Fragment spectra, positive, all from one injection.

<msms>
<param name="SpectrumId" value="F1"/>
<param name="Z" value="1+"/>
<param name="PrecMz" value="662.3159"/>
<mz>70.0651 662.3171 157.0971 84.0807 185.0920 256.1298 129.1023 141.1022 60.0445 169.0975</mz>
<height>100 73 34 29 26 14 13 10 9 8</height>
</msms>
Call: Small ions: 169.0975 C8H13N2O2+, 157.0971 C7H13N2O2+, 141.1022 C7H13N2O+, 129.1023 C6H13N2O+, 84.0807 C5H10N+, 70.0651 C4H8N+, 60.0445 C2H6NO+. Often a marker: 84.0807 (lysine or pipecolate immonium), 70.0651 (proline immonium); isomers are possible. Observed at 86 s.

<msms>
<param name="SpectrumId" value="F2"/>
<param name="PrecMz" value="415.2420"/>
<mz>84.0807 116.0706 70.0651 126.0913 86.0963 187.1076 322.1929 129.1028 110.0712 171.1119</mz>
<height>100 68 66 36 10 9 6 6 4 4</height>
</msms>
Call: Small ions: 126.0913 C7H12NO+, 116.0706 C5H10NO2+, 86.0963 C5H12N+, 84.0807 C5H10N+, 70.0651 C4H8N+. Often a marker: 84.0807 (lysine or pipecolate immonium), 70.0651 (proline immonium); isomers are possible. Observed at 153 s.

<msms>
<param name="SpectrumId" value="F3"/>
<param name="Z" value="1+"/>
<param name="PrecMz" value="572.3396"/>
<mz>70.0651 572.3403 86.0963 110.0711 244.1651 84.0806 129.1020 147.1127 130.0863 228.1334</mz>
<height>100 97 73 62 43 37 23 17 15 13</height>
<ann>"C4H8N+" "precursor" "C5H12N+" "C5H8N3+" "C11H22N3O3+" "C5H10N+" "C6H13N2O+" "C6H15N2O2+" "C6H12NO2+" "C10H18N3O3+"</ann>
</msms>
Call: Best ion formula, uncertain: C25H46N7O8+. (p = 0.65). Observed at 170 s.

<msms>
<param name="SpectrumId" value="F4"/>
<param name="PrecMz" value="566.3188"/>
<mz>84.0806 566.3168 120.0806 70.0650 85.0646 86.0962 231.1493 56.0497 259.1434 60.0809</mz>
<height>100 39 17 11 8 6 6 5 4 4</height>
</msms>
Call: Small ions: 120.0806 C8H10N+, 86.0962 C5H12N+, 85.0646 C5H9O+, 84.0806 C5H10N+, 70.0650 C4H8N+. Often a marker: 120.0806 (phenylalanine immonium), 84.0806 (lysine or pipecolate immonium); isomers are possible. Candidate ion formulas, none certain: C25H49N3O9P+ (100% of fragment height). Observed at 174 s.

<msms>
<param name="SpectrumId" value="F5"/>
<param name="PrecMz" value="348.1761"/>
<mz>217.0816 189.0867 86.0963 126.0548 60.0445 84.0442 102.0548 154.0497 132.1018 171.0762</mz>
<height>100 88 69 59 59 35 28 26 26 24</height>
<ann>"C8H13N2O5+" "C7H13N2O4+" "C5H12N+" "C6H8NO2+" "C2H6NO+" "C4H6NO+" "C4H8NO2+" "C7H8NO3+" "C6H14NO2+" "C7H11N2O3+"</ann>
</msms>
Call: Tentatively Ser-Glu-Ile, CCC(C)C(NC(=O)C(CCC(=O)O)NC(=O)C(N)CO)C(=O)O or a related isomer (C14H25N3O7, [M+H]+). (p = 0.52). Observed at 175 s.
Structure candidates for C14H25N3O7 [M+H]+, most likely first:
  Ser-Glu-Leu, CC(C)CC(NC(=O)C(CCC(=O)O)NC(=O)C(N)CO)C(=O)O 24%
  Ser-Glu-Ile, CCC(C)C(NC(=O)C(CCC(=O)O)NC(=O)C(N)CO)C(=O)O 7%
  other 69%

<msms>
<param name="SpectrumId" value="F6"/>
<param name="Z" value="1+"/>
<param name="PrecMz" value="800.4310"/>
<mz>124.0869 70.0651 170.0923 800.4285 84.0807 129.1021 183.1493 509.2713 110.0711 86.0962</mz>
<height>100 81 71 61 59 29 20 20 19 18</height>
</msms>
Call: Small ions: 170.0923 C7H12N3O2+, 129.1021 C6H13N2O+, 124.0869 C6H10N3+, 110.0711 C5H8N3+, 86.0962 C5H12N+, 84.0807 C5H10N+, 70.0651 C4H8N+. Often a marker: 110.0711 (histidine immonium), 86.0962 (leucine or isoleucine immonium), 84.0807 (lysine or pipecolate immonium); isomers are possible. Observed at 192 s.

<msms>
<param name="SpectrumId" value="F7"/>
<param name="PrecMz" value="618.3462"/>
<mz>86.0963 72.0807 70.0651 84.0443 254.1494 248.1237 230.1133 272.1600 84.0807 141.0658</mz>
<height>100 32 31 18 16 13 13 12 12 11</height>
<ann>"C5H12N+" "C4H10N+" "C4H8N+" "C4H6NO+" "C12H20N3O3+" "C9H18N3O5+" "C9H16N3O4+" "C12H22N3O4+" "C5H10N+" "C6H9N2O2+"</ann>
</msms>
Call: Best ion formula, uncertain: C26H48N7O10+. (p = 0.75). Observed at 217 s.
Structure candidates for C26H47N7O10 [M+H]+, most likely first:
  CC(C)CC(NC(=O)C(NC(=O)CN)C(C)O)C(=O)NC(C(=O)NC(CCC(N)=O)C(=O)NC(C(=O)O)C(C)O)C(C)C (in silico) 12%
  other 88%

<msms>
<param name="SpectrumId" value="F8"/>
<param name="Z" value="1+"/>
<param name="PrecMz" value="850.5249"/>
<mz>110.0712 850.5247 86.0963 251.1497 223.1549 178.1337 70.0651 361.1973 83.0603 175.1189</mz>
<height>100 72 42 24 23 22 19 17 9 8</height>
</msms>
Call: Small ions: 110.0712 C5H8N3+, 86.0963 C5H12N+, 83.0603 C4H7N2+, 70.0651 C4H8N+. Often a marker: 110.0712 (histidine immonium), 86.0963 (leucine or isoleucine immonium), 70.0651 (proline immonium); isomers are possible. Observed at 225 s.

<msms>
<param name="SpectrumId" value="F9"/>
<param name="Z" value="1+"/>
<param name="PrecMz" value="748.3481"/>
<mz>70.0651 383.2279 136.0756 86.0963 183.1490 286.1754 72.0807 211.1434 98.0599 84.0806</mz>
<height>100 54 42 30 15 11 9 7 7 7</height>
<ann>"C4H8N+" "" "C8H10NO+" "C5H12N+" "C10H19N2O+" "C13H24N3O4+" "C4H10N+" "C11H19N2O2+" "C5H8NO+" "C5H10N+"</ann>
</msms>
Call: Best ion formula, uncertain: C34H50N7O12+. (p = 0.66). Observed at 238 s.
Structure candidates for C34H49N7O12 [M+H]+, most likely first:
  CC(C)CC(NC(=O)C1CCCN1C(=O)C1CCCN1C(=O)C(CC(=O)O)NC(=O)C(CO)NC(=O)C(N)Cc1ccc(O)cc1)C(=O)NCC(=O)O (in silico) 12%
  other 88%

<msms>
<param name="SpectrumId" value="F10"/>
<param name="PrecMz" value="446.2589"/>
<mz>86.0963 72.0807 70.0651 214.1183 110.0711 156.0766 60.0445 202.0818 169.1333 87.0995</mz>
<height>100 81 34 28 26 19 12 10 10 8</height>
<ann>"C5H12N+" "C4H10N+" "C4H8N+" "C9H16N3O3+" "C5H8N3+" "C6H10N3O2+" "C2H6NO+" "C7H12N3O4+" "C9H17N2O+" ""</ann>
</msms>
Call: Likely formula C19H35N5O7 ([M+H]+, ion C19H36N5O7+). Class: Polypeptides. (p = 0.85). Observed at 239 s.

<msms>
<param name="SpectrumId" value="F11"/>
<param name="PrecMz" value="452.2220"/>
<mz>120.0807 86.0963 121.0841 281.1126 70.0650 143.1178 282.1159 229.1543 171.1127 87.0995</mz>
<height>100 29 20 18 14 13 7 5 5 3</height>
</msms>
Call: Best ion formula, uncertain: C21H31N4O7+. The selected precursor is its M+1 isotope peak. (p = 0.51). Observed at 251 s.

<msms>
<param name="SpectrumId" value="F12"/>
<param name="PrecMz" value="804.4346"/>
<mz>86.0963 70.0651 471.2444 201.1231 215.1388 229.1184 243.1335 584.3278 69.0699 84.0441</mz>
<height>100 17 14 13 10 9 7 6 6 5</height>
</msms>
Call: Small ions: 86.0963 C5H12N+, 84.0441 C4H6NO+, 70.0651 C4H8N+, 69.0699 C5H9+. Often a marker: 86.0963 (leucine or isoleucine immonium), 70.0651 (proline immonium); isomers are possible. Observed at 259 s.

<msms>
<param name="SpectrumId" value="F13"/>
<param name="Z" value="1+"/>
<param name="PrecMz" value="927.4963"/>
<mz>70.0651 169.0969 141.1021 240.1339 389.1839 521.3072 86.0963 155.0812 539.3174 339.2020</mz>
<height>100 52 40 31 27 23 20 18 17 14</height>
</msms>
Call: Small ions: 169.0969 C8H13N2O2+, 155.0812 C7H11N2O2+, 141.1021 C7H13N2O+, 86.0963 C5H12N+, 70.0651 C4H8N+. Often a marker: 86.0963 (leucine or isoleucine immonium), 70.0651 (proline immonium); isomers are possible. Observed at 262 s.

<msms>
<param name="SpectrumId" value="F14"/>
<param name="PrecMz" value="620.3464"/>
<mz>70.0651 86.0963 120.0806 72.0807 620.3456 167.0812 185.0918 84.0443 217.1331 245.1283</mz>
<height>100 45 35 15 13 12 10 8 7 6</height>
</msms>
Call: Small ions: 167.0812 C8H11N2O2+, 120.0806 C8H10N+, 86.0963 C5H12N+, 84.0443 C4H6NO+, 72.0807 C4H10N+, 70.0651 C4H8N+. Often a marker: 120.0806 (phenylalanine immonium), 86.0963 (leucine or isoleucine immonium), 70.0651 (proline immonium); isomers are possible. Observed at 262 s.

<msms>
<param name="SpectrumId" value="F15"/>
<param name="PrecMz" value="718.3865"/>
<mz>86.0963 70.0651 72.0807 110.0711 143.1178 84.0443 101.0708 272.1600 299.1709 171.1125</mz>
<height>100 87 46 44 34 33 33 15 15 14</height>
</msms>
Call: Small ions: 171.1125 C8H15N2O2+, 143.1178 C7H15N2O+, 110.0711 C5H8N3+, 101.0708 C4H9N2O+, 86.0963 C5H12N+, 84.0443 C4H6NO+, 72.0807 C4H10N+, 70.0651 C4H8N+. Often a marker: 110.0711 (histidine immonium), 86.0963 (leucine or isoleucine immonium), 84.0443 (glutamate or glutamine fragment); isomers are possible. Candidate ion formulas, none certain: C41H56N3O6S+ (100% of fragment height). Observed at 268 s.

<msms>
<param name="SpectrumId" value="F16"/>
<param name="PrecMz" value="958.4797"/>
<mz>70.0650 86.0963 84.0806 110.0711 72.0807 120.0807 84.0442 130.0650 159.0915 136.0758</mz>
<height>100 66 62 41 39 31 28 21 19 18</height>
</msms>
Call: Small ions: 159.0915 C10H11N2+, 136.0758 C8H10NO+, 130.0650 C9H8N+, 120.0807 C8H10N+, 110.0711 C5H8N3+, 86.0963 C5H12N+, 84.0806 C5H10N+, 84.0442 C4H6NO+, 72.0807 C4H10N+, 70.0650 C4H8N+. Often a marker: 159.0915 (tryptophan immonium), 136.0758 (tyrosine immonium), 130.0650 (indole methylene); isomers are possible. Observed at 289 s.

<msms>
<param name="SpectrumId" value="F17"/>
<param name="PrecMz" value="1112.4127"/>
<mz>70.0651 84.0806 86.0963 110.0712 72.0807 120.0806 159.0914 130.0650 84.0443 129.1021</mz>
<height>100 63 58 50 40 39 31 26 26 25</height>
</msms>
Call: Small ions: 159.0914 C10H11N2+, 130.0650 C9H8N+, 129.1021 C6H13N2O+, 120.0806 C8H10N+, 110.0712 C5H8N3+, 86.0963 C5H12N+, 84.0806 C5H10N+, 84.0443 C4H6NO+, 72.0807 C4H10N+, 70.0651 C4H8N+. Often a marker: 159.0914 (tryptophan immonium), 130.0650 (indole methylene), 120.0806 (phenylalanine immonium); isomers are possible. Observed at 290 s.

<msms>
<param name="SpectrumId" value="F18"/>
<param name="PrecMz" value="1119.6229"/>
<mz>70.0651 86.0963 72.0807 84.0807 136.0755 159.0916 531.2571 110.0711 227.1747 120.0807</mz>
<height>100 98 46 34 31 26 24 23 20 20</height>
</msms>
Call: Best ion formula, uncertain: C56H84N11O13+. The selected precursor is its M+1 isotope peak. (p = 0.76). Observed at 290 s.

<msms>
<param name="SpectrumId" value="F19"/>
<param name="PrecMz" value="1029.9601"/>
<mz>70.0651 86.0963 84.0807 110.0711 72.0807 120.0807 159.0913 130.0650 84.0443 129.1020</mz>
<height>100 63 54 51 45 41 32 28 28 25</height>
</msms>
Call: Small ions: 159.0913 C10H11N2+, 130.0650 C9H8N+, 129.1020 C6H13N2O+, 120.0807 C8H10N+, 110.0711 C5H8N3+, 86.0963 C5H12N+, 84.0807 C5H10N+, 84.0443 C4H6NO+, 72.0807 C4H10N+, 70.0651 C4H8N+. Often a marker: 159.0913 (tryptophan immonium), 130.0650 (indole methylene), 120.0807 (phenylalanine immonium); isomers are possible. Observed at 290 s.

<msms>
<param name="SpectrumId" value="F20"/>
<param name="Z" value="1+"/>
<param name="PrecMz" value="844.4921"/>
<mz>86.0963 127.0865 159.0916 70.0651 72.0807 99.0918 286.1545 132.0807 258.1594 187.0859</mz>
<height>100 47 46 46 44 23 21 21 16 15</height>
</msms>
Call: Small ions: 159.0916 C10H11N2+, 132.0807 C9H10N+, 127.0865 C6H11N2O+, 99.0918 C5H11N2+, 86.0963 C5H12N+, 72.0807 C4H10N+, 70.0651 C4H8N+. Often a marker: 159.0916 (tryptophan immonium), 70.0651 (proline immonium); isomers are possible. Observed at 292 s.

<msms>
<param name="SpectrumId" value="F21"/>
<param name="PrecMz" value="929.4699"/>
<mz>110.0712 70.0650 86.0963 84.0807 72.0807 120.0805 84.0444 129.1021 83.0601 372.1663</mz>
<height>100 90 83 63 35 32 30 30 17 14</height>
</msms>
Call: Small ions: 129.1021 C6H13N2O+, 120.0805 C8H10N+, 110.0712 C5H8N3+, 86.0963 C5H12N+, 84.0807 C5H10N+, 84.0444 C4H6NO+, 83.0601 C4H7N2+, 72.0807 C4H10N+, 70.0650 C4H8N+. Often a marker: 120.0805 (phenylalanine immonium), 110.0712 (histidine immonium), 86.0963 (leucine or isoleucine immonium); isomers are possible. Observed at 294 s.

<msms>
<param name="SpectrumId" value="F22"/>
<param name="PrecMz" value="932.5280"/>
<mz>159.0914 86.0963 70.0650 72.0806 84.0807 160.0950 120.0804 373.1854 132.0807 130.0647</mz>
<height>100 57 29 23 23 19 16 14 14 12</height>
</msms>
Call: Best ion formula, uncertain: C44H71N10O12+. The selected precursor is its M+1 isotope peak. (p = 0.89). Observed at 294 s.

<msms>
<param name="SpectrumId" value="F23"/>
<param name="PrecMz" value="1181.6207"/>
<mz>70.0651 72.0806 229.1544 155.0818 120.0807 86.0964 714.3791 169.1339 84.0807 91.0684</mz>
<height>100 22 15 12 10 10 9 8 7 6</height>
<ann>"C4H8N+" "C4H10N+" "C11H21N2O3+" "C7H11N2O2+" "C8H10N+" "C5H12N+" "" "C9H17N2O+" "C5H10N+" ""</ann>
</msms>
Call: Best ion formula, uncertain: C56H85N12O16+. (p = 0.78). Observed at 295 s.

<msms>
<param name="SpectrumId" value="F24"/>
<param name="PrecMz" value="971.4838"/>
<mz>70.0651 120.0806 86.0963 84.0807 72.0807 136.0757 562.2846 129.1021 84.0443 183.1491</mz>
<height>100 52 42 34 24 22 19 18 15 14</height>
<ann>"C4H8N+" "C8H10N+" "C5H12N+" "C5H10N+" "C4H10N+" "C8H10NO+" "" "C6H13N2O+" "C4H6NO+" "C10H19N2O+"</ann>
</msms>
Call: Likely formula C50H66N8O12 ([M+H]+, ion C50H67N8O12+). (p = 0.79). Observed at 296 s.

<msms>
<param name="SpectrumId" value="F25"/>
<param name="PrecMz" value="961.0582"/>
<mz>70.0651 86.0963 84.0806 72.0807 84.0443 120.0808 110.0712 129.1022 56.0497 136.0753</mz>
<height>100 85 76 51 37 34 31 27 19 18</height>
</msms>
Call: Small ions: 136.0753 C8H10NO+, 129.1022 C6H13N2O+, 120.0808 C8H10N+, 110.0712 C5H8N3+, 86.0963 C5H12N+, 84.0806 C5H10N+, 84.0443 C4H6NO+, 72.0807 C4H10N+, 70.0651 C4H8N+, 56.0497 C3H6N+. Often a marker: 136.0753 (tyrosine immonium), 120.0808 (phenylalanine immonium), 110.0712 (histidine immonium); isomers are possible. Observed at 297 s.

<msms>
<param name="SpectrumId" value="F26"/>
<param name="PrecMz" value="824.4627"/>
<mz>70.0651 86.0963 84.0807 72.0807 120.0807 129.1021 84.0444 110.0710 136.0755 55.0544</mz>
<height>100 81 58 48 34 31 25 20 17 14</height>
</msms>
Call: Small ions: 136.0755 C8H10NO+, 129.1021 C6H13N2O+, 120.0807 C8H10N+, 110.0710 C5H8N3+, 86.0963 C5H12N+, 84.0807 C5H10N+, 84.0444 C4H6NO+, 72.0807 C4H10N+, 70.0651 C4H8N+, 55.0544 C4H7+. Often a marker: 136.0755 (tyrosine immonium), 120.0807 (phenylalanine immonium), 110.0710 (histidine immonium); isomers are possible. Observed at 298 s.

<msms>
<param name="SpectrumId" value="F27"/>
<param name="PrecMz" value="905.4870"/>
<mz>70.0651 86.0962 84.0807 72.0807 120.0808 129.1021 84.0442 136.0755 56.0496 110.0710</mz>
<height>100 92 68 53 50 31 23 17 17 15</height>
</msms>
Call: Small ions: 136.0755 C8H10NO+, 129.1021 C6H13N2O+, 120.0808 C8H10N+, 110.0710 C5H8N3+, 86.0962 C5H12N+, 84.0807 C5H10N+, 84.0442 C4H6NO+, 72.0807 C4H10N+, 70.0651 C4H8N+, 56.0496 C3H6N+. Often a marker: 136.0755 (tyrosine immonium), 120.0808 (phenylalanine immonium), 86.0962 (leucine or isoleucine immonium); isomers are possible. Observed at 298 s.

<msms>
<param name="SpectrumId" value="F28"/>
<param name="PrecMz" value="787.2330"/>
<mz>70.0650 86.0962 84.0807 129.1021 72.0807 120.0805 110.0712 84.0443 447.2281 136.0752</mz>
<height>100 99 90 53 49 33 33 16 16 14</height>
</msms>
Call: Small ions: 136.0752 C8H10NO+, 129.1021 C6H13N2O+, 120.0805 C8H10N+, 110.0712 C5H8N3+, 86.0962 C5H12N+, 84.0807 C5H10N+, 84.0443 C4H6NO+, 72.0807 C4H10N+, 70.0650 C4H8N+. Often a marker: 120.0805 (phenylalanine immonium), 110.0712 (histidine immonium), 86.0962 (leucine or isoleucine immonium); isomers are possible. Observed at 299 s.

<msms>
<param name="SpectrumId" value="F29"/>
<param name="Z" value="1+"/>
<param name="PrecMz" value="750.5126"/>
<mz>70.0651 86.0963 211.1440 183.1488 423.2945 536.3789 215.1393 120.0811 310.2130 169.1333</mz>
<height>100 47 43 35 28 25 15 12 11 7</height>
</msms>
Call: Small ions: 169.1333 C9H17N2O+, 120.0811 C8H10N+, 86.0963 C5H12N+, 70.0651 C4H8N+. Often a marker: 86.0963 (leucine or isoleucine immonium), 70.0651 (proline immonium); isomers are possible. Observed at 304 s.

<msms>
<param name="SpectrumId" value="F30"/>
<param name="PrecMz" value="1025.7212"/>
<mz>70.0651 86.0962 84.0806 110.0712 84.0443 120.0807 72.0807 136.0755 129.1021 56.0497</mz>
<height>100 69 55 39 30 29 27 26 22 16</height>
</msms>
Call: Small ions: 136.0755 C8H10NO+, 129.1021 C6H13N2O+, 120.0807 C8H10N+, 110.0712 C5H8N3+, 86.0962 C5H12N+, 84.0806 C5H10N+, 84.0443 C4H6NO+, 72.0807 C4H10N+, 70.0651 C4H8N+, 56.0497 C3H6N+. Often a marker: 136.0755 (tyrosine immonium), 120.0807 (phenylalanine immonium), 110.0712 (histidine immonium); isomers are possible. Observed at 305 s.

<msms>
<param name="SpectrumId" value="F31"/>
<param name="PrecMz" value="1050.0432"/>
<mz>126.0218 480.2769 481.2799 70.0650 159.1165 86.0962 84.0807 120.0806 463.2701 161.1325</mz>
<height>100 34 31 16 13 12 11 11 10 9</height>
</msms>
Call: Small ions: 161.1325 C12H17+, 159.1165 C12H15+, 120.0806 C8H10N+, 86.0962 C5H12N+, 84.0807 C5H10N+, 70.0650 C4H8N+. Often a marker: 70.0650 (proline immonium); isomers are possible. Observed at 311 s.

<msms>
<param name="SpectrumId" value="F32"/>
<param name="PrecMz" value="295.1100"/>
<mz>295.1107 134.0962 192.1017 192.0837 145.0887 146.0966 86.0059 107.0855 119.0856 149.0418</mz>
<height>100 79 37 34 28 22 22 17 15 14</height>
<ann>"precursor" "C9H12N+" "C11H14NO2+" "C11H14NS+" "C10H11N+•" "C10H12N+" "C3H4NS+" "C8H11+" "C9H11+" "C9H9S+"</ann>
</msms>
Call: Likely formula C14H18N2O3S ([M+H]+, ion C14H19N2O3S+). Class: Carboxylic acids and derivatives. (p = 0.89). Observed at 320 s.

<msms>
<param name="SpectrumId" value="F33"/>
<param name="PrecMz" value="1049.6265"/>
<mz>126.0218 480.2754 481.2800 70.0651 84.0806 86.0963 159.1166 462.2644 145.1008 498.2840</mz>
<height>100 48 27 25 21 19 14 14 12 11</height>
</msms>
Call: Small ions: 159.1166 C12H15+, 145.1008 C11H13+, 86.0963 C5H12N+, 84.0806 C5H10N+, 70.0651 C4H8N+. Often a marker: 86.0963 (leucine or isoleucine immonium), 84.0806 (lysine or pipecolate immonium), 70.0651 (proline immonium); isomers are possible. Observed at 321 s.

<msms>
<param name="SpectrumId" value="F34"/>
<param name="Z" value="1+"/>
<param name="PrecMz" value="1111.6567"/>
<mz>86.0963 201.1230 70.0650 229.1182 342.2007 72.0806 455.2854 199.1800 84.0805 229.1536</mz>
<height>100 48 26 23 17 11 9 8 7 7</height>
<ann>"C5H12N+" "C9H17N2O3+" "C4H8N+" "C10H17N2O4+" "C22H30OS+•" "C4H10N+" "" "C11H23N2O+" "C5H10N+" "C11H21N2O3+"</ann>
</msms>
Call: Likely formula C29H49NO7S ([2M+H]+, ion C58H99N2O14S2+). Class: Steroids and steroid derivatives. This ion alone may not settle the call. (p = 0.81). Observed at 323 s.

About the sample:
Organism or sample type: Mus musculus
Instrument: Q Exactive
Preparation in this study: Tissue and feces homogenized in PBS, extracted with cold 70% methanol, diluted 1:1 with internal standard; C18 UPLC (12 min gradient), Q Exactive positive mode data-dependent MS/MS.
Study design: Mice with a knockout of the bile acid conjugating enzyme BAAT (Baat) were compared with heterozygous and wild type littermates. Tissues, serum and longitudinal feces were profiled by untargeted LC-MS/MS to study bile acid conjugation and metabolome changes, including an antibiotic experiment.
Extract: 70% methanol
Material: duodenum
Genotype: wild type
Title: BAAT knockout mouse metabolome
Tags: Mouse, bile acid, BAAT
